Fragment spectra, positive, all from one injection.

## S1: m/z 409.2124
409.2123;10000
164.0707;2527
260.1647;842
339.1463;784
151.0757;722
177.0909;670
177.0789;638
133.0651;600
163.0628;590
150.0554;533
Formula candidates: C24H29N2O4+, score 0.88. The first would be C24H28N2O4 as [M+H]+. If C24H29N2O4+: fragments: 260.1647 C16H22NO2+, 177.0909 C11H13O2+, 164.0707 C9H10NO2+, 151.0757 C9H11O2+, 150.0554 C8H8NO2+, 133.0651 C9H9O+. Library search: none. It comes off at 233 s.

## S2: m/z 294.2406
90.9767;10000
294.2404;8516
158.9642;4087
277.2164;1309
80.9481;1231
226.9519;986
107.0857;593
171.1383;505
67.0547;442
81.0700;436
The ion is C16H33NNaO2+. Another ion of the same compound would help confirm this. Some main peaks are unassigned, so the spectrum may be mixed. It comes off at 265 s.

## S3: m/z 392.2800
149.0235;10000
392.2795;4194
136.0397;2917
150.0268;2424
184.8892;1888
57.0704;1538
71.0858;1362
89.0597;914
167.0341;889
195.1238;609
Likely 5-(hexadecanoylamino)-2-hydroxybenzoic acid, CCCCCCCCCCCCCCCC(=O)Nc1ccc(O)c(C(=O)O)c1 or a close isomer (C23H37NO4, [M+H]+). Likely class: Benzene and substituted derivatives. It comes off at 412 s.
Possible structures for C23H37NO4 [M+H]+ (probability): 5-(hexadecanoylamino)-2-hydroxybenzoic acid, CCCCCCCCCCCCCCCC(=O)Nc1ccc(O)c(C(=O)O)c1: 72% | not listed: 28%
Assigned peaks: m/z 57.0704 C4H9+ | m/z 71.0858 C5H11+ | m/z 136.0397 C7H6NO2+ | m/z 149.0235 C8H5O3+ | m/z 167.0341 C8H7O4+ | m/z 392.2795 precursor

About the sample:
Sample origin: Homo sapiens
Mass spectrometer: Q Exactive
Preparation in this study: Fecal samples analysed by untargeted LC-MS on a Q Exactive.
Clinical group: inflammatory bowel disease
Material: feces
Dataset: IBD Stool Samples Metabolomics
